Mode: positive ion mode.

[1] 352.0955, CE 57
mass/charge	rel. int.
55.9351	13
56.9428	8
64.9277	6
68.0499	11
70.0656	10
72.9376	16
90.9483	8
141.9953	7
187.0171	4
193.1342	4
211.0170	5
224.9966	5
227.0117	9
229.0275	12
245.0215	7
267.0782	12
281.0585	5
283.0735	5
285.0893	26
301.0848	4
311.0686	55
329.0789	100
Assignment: Probably not a sample metabolite as such: iron adduct ion, FeC14H22N3O4+. Confidence 0.87. Eluted at 0.4 min.

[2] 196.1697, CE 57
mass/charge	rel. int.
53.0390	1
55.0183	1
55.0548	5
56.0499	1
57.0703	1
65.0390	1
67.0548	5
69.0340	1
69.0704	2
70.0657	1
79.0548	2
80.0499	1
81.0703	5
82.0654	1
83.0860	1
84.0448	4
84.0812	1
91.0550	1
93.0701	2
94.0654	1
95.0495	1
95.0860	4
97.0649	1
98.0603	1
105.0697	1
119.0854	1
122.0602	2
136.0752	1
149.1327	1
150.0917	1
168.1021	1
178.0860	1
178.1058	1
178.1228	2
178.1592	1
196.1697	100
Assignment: Ion C12H22NO+, likely [M+H]+ of C12H21NO; structure open. Confidence 0.72. Eluted at 0.4 min.
Possible structures for C12H21NO [M+H]+ (probability): 5-[(E)-oct-1-enyl]pyrrolidin-2-one, CCCCCCC=CC1CCC(=O)N1 (0.16) | not listed (0.84)
Peak formulas, by exact mass: 53.0390: C4H5+ | 55.0183: C3H3O+ | 55.0548: C4H7+ | 56.0499: C3H6N+ | 57.0703: C4H9+ | 65.0390: C5H5+ | 67.0548: C5H7+ | 69.0340: C4H5O+ | 69.0704: C5H9+ | 70.0657: C4H8N+ | 79.0548: C6H7+ | 80.0499: C5H6N+ | 81.0703: C6H9+ | 82.0654: C5H8N+ | 83.0860: C6H11+ | 84.0448: C4H6NO+ | 84.0812: C5H10N+ | 91.0550: C7H7+ | 93.0701: C7H9+ | 94.0654: C6H8N+ | 95.0495: C6H7O+ | 95.0860: C7H11+ | 97.0649: C6H9O+ (loss of C6H13N) | 98.0603: C5H8NO+ (loss of C7H14) | 105.0697: C8H9+ (loss of C4H13NO) | 119.0854: C9H11+ (loss of C3H11NO) | 149.1327: C11H17+ (loss of CH5NO) | 178.1592: C12H20N+ (loss of H2O) | 196.1697: C12H22NO+ precursor

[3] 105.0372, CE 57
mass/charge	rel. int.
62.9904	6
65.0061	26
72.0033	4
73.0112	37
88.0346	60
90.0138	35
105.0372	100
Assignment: Ion C4H9OS+, likely [M+H]+ of C4H8OS; structure open. Confidence 0.90. Eluted at 0.5 min.
Peak formulas, by exact mass: 62.9904: CH3OS+ (loss of C3H6) | 65.0061: CH5OS+ (loss of C3H4) | 73.0112: C3H5S+ (loss of CH4O) | 105.0372: C4H9OS+ precursor

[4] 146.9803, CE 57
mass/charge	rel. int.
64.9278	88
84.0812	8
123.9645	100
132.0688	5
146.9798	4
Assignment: Likely inorganic or metal-containing ion. Confidence 0.80. Eluted at 0.5 min.

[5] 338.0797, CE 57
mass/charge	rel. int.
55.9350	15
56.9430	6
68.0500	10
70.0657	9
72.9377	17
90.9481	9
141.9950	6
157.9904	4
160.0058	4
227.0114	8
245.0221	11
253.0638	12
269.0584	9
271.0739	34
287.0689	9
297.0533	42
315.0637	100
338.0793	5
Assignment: Probably not a sample metabolite as such: iron adduct ion, FeC13H20N3O4+. Confidence 0.77. Eluted at 0.5 min.

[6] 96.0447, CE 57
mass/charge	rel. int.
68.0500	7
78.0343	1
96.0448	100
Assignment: Tentatively 3-hydroxypyridine, Oc1cccnc1 (C5H5NO, [M+H]+). Confidence 0.52. Eluted at 0.5 min.
Possible structures for C5H5NO [M+H]+ (probability): 3-hydroxypyridine, Oc1cccnc1 (0.52) | 4-Pyridinol, O=c1cc[nH]cc1 (0.10) | not listed (0.38)
Peak formulas, by exact mass: 68.0500: C4H6N+ (loss of CO) | 78.0343: C5H4N+ (loss of H2O) | 96.0448: C5H6NO+ precursor

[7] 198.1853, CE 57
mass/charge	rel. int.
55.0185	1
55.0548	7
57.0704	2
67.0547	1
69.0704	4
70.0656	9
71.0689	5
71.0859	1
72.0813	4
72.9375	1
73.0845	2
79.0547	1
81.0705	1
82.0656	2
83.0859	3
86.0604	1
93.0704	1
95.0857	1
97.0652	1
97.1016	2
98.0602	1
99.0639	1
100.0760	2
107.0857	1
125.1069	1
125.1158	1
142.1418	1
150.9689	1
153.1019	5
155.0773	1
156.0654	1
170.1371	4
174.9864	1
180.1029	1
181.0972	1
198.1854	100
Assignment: Tentatively Azacyclotridecan-2-one, O=C1CCCCCCCCCCCN1 (C12H23NO, [M+H]+). Confidence 0.59. Eluted at 0.5 min.
Possible structures (probability): Azacyclotridecan-2-one, O=C1CCCCCCCCCCCN1 as [M+H]+ (0.59) | 5-aminododecanoic acid, CCCCCCCC(N)CCCC(=O)O as [M+H-H2O]+ (0.03) | not listed (0.38)
Peak formulas, by exact mass: 55.0185: C3H3O+ | 55.0548: C4H7+ | 57.0704: C4H9+ | 67.0547: C5H7+ | 69.0704: C5H9+ | 70.0656: C4H8N+ | 71.0859: C5H11+ | 72.0813: C4H10N+ | 79.0547: C6H7+ | 81.0705: C6H9+ | 82.0656: C5H8N+ | 83.0859: C6H11+ | 86.0604: C4H8NO+ | 93.0704: C7H9+ | 95.0857: C7H11+ | 97.0652: C6H9O+ | 97.1016: C7H13+ | 98.0602: C5H8NO+ | 100.0760: C5H10NO+ (loss of C7H14) | 107.0857: C8H11+ (loss of C4H13NO) | 198.1854: C12H24NO+ precursor

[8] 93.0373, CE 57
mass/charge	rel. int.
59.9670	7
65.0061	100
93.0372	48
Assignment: Tentatively 1-methylsulfinylethane, CCS(C)=O (C3H8OS, [M+H]+). Confidence 0.51. Eluted at 0.5 min.
Possible structures for C3H8OS [M+H]+ (probability): 1-methylsulfinylethane, CCS(C)=O (0.51) | not listed (0.49)
Peak formulas, by exact mass: 65.0061: CH5OS+ (loss of C2H4) | 93.0372: C3H9OS+ precursor

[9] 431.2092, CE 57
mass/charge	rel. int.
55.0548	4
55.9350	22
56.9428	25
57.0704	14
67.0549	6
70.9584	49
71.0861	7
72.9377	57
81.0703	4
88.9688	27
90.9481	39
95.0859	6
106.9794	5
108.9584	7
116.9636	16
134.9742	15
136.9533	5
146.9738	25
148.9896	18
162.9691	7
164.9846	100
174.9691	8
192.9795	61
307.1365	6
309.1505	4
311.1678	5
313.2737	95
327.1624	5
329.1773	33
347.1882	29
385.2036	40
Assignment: Losses from the precursor: CH2O2 to 385.2036. Small ions: 95.0859 C7H11+, 71.0861 C5H11+, 57.0704 C4H9+. Eluted at 0.4 min.

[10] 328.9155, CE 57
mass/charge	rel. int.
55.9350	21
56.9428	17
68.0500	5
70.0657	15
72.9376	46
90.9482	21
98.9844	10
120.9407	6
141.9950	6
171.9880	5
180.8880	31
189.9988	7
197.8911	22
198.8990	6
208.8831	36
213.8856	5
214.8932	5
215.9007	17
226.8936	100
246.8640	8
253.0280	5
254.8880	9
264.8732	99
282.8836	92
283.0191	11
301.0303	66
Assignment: Likely inorganic or metal-containing ion. Confidence 0.80. Eluted at 0.4 min.

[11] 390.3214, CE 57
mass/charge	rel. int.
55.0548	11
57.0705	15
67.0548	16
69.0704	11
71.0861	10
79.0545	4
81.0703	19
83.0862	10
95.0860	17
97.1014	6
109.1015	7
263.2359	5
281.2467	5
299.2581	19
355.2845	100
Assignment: Tentatively the lipid MG 18:1;O (C21H40O5, [M+NH4]+). Confidence 0.69. Eluted at 0.4 min.
Peak formulas, by exact mass: 55.0548: C4H7+ | 57.0705: C4H9+ | 67.0548: C5H7+ | 69.0704: C5H9+ | 71.0861: C5H11+ | 79.0545: C6H7+ | 81.0703: C6H9+ | 83.0862: C6H11+ | 95.0860: C7H11+ | 97.1014: C7H13+ | 109.1015: C8H13+ | 299.2581: C18H35O3+ (loss of C3H9NO2) | 355.2845: C21H39O4+ (loss of H2O + NH3)

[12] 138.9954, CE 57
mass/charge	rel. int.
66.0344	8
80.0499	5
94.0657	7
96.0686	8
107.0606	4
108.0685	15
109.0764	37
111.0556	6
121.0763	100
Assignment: No annotation. The spectrum may be mixed. Eluted at 0.5 min.

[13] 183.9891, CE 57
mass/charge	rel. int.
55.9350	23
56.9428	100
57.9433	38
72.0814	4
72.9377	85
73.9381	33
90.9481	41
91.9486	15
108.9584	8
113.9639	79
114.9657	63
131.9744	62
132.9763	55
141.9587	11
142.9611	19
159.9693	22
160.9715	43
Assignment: Likely inorganic or metal-containing ion. Confidence 0.80. Eluted at 0.4 min.

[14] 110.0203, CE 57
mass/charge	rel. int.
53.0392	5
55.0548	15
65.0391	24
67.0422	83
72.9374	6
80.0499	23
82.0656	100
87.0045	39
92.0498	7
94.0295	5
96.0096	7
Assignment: Probably not a sample metabolite as such: magnesium adduct ion, MgC2H4N3O+. This scan alone may not settle the call. Confidence 0.90. The spectrum may be mixed. Eluted at 0.5 min.

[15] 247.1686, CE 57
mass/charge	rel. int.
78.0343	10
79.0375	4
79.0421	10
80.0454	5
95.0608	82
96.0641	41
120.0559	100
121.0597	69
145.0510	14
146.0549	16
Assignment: Small ions: 145.0510 C7H5N4+, 120.0559 C6H6N3+. The spectrum may be mixed. Eluted at 0.5 min.

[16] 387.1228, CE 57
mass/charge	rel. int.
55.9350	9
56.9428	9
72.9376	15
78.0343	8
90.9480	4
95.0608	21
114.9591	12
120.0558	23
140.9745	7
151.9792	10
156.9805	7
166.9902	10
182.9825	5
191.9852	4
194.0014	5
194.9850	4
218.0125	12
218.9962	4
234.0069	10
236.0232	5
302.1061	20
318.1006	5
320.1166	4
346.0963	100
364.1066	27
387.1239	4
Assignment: Small ions: 120.0558 C6H6N3+, 95.0608 C5H7N2+, 78.0343 C5H4N+. Eluted at 0.5 min.

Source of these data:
MS platform: Thermo Q Exactive HF hybrid Orbitrap
Preparation in this study: Drugs (64 mM DMSO stocks) added to BHI at 20 µM; supernatant 20 µL extracted; HILIC (BEH Amide), Q Exactive HF, ESI+ and ESI-, full MS-ddMS2, 60-900 m/z; MS-DIAL.
Medium: Brain Heart Infusion
Material: bacterial growth medium
Dose: 20 µM
Treatment: Pinacidilmonohydrate
Run type: medium control
Data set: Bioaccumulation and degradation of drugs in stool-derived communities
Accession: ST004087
